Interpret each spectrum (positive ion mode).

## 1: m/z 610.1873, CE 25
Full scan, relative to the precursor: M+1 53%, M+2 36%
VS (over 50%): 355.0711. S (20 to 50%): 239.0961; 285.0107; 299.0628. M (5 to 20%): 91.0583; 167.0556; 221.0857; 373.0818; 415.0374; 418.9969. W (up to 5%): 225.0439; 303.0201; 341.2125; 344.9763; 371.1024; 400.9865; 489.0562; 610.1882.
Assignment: Likely siloxane background ion. (p = 0.95). Observed at 990 s.

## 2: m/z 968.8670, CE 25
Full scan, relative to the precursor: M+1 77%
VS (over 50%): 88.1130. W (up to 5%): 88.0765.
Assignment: Tentative composition C62H114NO6+. (p = 0.75). Observed at 991 s.

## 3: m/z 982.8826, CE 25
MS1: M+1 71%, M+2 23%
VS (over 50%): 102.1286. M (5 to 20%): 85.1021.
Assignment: Tentative composition C63H116NO6+. (p = 0.68). Observed at 991 s.
Fragment ions: 85.1021 C6H13+

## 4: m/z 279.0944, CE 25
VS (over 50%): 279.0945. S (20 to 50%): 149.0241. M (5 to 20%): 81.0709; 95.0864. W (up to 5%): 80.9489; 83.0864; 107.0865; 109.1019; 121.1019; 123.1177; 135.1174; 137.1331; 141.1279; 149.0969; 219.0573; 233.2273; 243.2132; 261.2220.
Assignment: Tentative composition C18H16OP+. The spectrum may be mixed. Observed at 993 s.

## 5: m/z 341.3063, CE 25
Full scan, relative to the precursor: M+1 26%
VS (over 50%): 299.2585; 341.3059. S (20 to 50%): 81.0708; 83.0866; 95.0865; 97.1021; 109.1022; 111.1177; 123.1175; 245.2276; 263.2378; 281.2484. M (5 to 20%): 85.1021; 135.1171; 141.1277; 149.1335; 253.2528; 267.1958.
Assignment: Ion formula C21H41O3+; adduct and structure open. Possibly formed in the source. (p = 0.99). Observed at 993 s.
Fragment ions: 341.3059 precursor; 245.2276 C18H29+ loss of C3H12O3; 149.1335 C11H17+ loss of C10H24O3; 141.1277 C9H17O+; 135.1171 C10H15+; 123.1175 C9H15+; 111.1177 C8H15+; 109.1022 C8H13+; 97.1021 C7H13+; 95.0865 C7H11+; 85.1021 C6H13+; 83.0866 C6H11+; 81.0708 C6H9+

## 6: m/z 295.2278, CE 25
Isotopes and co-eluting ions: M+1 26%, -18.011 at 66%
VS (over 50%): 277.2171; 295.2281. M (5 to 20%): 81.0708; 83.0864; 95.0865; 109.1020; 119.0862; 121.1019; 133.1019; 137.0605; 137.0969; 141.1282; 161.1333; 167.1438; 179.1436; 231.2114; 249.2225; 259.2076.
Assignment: C18H31O3+; most likely C18H30O3 as [M+H]+. No structure assigned. Observed at 993 s.

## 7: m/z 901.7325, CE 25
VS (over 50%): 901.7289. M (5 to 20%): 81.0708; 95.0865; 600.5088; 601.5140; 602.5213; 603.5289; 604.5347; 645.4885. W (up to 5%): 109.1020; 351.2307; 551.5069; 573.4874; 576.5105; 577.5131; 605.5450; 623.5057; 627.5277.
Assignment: Tentative composition C57H98NaO6+. This scan alone may not settle the call. The spectrum may be mixed. Observed at 994 s.

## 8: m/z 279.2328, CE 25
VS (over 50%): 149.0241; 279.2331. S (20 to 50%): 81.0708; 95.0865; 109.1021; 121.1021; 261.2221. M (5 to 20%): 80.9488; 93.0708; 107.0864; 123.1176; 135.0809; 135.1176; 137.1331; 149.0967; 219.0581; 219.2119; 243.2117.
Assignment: Ion formula C18H31O2+; adduct and structure open. The spectrum may be mixed. Observed at 996 s.

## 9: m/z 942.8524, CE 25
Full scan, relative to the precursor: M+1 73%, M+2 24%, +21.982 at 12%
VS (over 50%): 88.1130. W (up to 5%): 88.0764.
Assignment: Tentative composition C60H112NO6+. (p = 0.84). Observed at 996 s.

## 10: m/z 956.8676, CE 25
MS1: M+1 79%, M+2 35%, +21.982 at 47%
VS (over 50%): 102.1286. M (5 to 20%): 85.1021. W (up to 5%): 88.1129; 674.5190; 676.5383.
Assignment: Tentative composition C61H114NO6+. (p = 0.88). Observed at 997 s.
Fragment ions: 85.1021 C6H13+

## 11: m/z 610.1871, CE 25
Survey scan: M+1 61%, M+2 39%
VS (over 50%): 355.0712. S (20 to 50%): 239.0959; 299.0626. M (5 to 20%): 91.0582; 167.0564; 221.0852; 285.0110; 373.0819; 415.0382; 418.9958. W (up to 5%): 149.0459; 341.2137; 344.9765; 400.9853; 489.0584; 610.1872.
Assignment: Likely siloxane background ion. (p = 0.95). Observed at 998 s.

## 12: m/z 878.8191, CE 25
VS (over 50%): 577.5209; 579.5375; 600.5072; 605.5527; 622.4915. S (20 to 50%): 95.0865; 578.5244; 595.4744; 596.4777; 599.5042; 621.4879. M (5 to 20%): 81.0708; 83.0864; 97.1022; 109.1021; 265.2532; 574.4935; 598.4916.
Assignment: Ion formula C55H108NO6+; adduct and structure open. The spectrum may be mixed. Observed at 998 s.

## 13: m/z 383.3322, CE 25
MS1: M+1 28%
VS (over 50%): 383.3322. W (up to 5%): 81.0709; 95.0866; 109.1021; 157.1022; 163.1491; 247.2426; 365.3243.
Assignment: Tentatively 3,5-cholestadien-7-one, CC(C)CCCC(C)C1CCC2C3C(=O)C=C4C=CCCC4(C)C3CCC12C (C27H42O, [M+H]+). Likely class: Steroids and steroid derivatives. (p = 0.51). Observed at 999 s.
Ranked candidates: 3,5-cholestadien-7-one, CC(C)CCCC(C)C1CCC2C3C(=O)C=C4C=CCCC4(C)C3CCC12C as [M+H]+ 0.51; CC(C)CCCC(C)C1CCC2C3=CC=C4CC(=O)CCC4(C)C3CCC21C as [M+H]+ 0.13; 7-Oxocholesterol, CC(C)CCCC(C)C1CCC2C3C(=O)C=C4CC(O)CCC4(C)C3CCC12C as [M+H-H2O]+ 0.04; CC(C)CCCC(C)C1CCC2C3C(C=O)=C4C=CCCC4(C)C3CCC12C as [M+H]+ 0.04; not listed 0.28
Fragment ions: 383.3322 precursor; 365.3243 C27H41+ loss of H2O; 163.1491 C12H19+; 157.1022 C12H13+; 109.1021 C8H13+; 95.0866 C7H11+; 81.0709 C6H9+

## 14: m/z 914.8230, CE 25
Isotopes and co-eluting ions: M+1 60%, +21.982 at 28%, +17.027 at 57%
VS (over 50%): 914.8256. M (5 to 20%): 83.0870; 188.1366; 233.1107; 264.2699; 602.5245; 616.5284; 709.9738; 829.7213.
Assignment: Ion formula C58H108NO6+; adduct and structure open. This scan alone may not settle the call. Observed at 999 s.

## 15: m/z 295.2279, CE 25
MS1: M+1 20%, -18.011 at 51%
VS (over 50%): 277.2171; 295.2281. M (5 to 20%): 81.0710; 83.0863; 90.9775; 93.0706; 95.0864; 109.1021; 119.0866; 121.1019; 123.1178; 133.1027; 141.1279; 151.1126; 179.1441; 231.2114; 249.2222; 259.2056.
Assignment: C18H31O3+; most likely C18H30O3 as [M+H]+. No structure assigned. Observed at 1001 s.

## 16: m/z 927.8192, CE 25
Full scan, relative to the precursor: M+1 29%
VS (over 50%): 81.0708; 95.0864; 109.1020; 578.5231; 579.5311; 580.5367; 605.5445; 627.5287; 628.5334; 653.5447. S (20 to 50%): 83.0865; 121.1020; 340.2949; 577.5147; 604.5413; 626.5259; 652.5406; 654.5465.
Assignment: Tentative composition C58H107N2O6+. Another ion of the same compound would help confirm this. (p = 0.51). Observed at 1001 s.
Fragment ions: 653.5447 C42H71NO4+•; 628.5334 C40H70NO4+; 627.5287 C40H69NO4+•; 605.5445 C38H71NO4+•; 579.5311 C39H67N2O+; 578.5231 C39H66N2O+•; 121.1020 C9H13+; 109.1020 C8H13+; 95.0864 C7H11+; 83.0865 C6H11+; 81.0708 C6H9+

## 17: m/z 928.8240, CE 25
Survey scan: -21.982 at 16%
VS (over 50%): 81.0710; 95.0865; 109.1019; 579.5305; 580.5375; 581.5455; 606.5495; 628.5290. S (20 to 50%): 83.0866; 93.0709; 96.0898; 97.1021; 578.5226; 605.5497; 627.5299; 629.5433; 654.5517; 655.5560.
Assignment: Tentative composition C59H108NO6+. The selected precursor is its M+2 isotope peak. (p = 0.74). Observed at 1002 s.

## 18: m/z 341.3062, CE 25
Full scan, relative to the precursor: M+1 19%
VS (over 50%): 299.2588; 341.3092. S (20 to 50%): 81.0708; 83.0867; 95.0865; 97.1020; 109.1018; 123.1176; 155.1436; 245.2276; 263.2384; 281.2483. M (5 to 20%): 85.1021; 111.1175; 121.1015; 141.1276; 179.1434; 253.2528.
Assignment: C21H41O3+; most likely C21H40O3 as [M+H]+. No structure assigned. (p = 0.84). Observed at 1002 s.
Fragment ions: 341.3092 precursor; 263.2384 C18H31O+ loss of C3H10O2; 245.2276 C18H29+ loss of C3H12O3; 155.1436 C10H19O+ loss of C11H22O2; 141.1276 C9H17O+; 123.1176 C9H15+; 121.1015 C9H13+; 111.1175 C8H15+; 109.1018 C8H13+; 97.1020 C7H13+; 95.0865 C7H11+; 85.1021 C6H13+; 83.0867 C6H11+; 81.0708 C6H9+

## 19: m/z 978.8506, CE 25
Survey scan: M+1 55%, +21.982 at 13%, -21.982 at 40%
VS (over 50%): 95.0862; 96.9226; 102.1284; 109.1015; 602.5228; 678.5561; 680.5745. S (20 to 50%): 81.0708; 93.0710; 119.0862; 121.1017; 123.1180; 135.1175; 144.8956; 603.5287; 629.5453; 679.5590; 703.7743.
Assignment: Tentative composition C63H112NO6+. (p = 0.73). Observed at 1002 s.
Fragment ions: 703.7743 C49H99O+; 679.5590 C44H73NO4+•; 629.5453 C40H71NO4+•; 603.5287 C38H69NO4+•; 135.1175 C10H15+; 123.1180 C9H15+; 121.1017 C9H13+; 119.0862 C9H11+; 109.1015 C8H13+; 95.0862 C7H11+; 93.0710 C7H9+; 81.0708 C6H9+

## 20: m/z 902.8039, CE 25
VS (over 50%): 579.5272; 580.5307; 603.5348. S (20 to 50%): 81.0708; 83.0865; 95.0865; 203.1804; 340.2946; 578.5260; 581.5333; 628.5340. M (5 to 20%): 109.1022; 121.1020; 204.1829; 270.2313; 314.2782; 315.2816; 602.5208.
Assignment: Low-mass fragments fit 121.1020 C9H13+, 109.1022 C8H13+, 95.0865 C7H11+, 83.0865 C6H11+, 81.0708 C6H9+. Formula: undetermined. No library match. Observed at 1003 s.

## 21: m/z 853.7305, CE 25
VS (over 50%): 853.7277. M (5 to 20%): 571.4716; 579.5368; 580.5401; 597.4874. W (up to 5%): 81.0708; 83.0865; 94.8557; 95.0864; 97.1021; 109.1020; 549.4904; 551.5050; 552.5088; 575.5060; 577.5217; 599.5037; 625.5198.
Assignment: Tentative composition C53H98NaO6+. (p = 0.73) The spectrum may be mixed. Observed at 1005 s.
Fragment ions: 853.7277 precursor; 625.5198 C39H70NaO4+; 599.5037 C37H68NaO4+; 579.5368 C35H72NaO4+; 551.5050 C33H68NaO4+; 109.1020 C8H13+; 97.1021 C7H13+; 95.0864 C7H11+; 83.0865 C6H11+; 81.0708 C6H9+

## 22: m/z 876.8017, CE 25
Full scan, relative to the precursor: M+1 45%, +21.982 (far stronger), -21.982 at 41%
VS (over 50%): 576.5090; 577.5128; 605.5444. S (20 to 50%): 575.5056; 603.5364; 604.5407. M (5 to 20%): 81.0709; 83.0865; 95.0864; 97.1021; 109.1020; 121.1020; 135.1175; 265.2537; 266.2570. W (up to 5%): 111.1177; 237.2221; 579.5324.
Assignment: Ion formula C55H106NO6+; adduct and structure open. Observed at 1005 s.

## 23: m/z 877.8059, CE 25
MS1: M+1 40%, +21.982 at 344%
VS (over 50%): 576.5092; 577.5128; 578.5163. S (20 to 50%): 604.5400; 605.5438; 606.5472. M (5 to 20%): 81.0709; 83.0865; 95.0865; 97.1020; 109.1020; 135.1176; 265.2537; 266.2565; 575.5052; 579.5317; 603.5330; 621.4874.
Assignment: Ion formula C55H106NO6+; adduct and structure open. The selected precursor is its M+1 isotope peak. Observed at 1006 s.

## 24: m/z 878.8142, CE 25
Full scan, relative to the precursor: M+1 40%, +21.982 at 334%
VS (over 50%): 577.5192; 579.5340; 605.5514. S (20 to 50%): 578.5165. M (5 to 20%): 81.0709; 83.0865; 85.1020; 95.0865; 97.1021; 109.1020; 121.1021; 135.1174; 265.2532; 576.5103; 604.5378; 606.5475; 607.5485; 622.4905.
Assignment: Tentative composition C55H106NO6+. The selected precursor is its M+2 isotope peak. Observed at 1006 s.

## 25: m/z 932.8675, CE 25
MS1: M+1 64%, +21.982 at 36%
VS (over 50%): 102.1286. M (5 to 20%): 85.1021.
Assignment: Tentative composition C59H114NO6+. (p = 0.90). Observed at 1006 s.
Fragment ions: 85.1021 C6H13+

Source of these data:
Species: Mus musculus
MS platform: Thermo Q Exactive Plus Orbitrap
Material: liver
Method: positive mode, reversed phase C18
Genotype: wild type
Treatment: high-fat diet
Time: 16 weeks
Sample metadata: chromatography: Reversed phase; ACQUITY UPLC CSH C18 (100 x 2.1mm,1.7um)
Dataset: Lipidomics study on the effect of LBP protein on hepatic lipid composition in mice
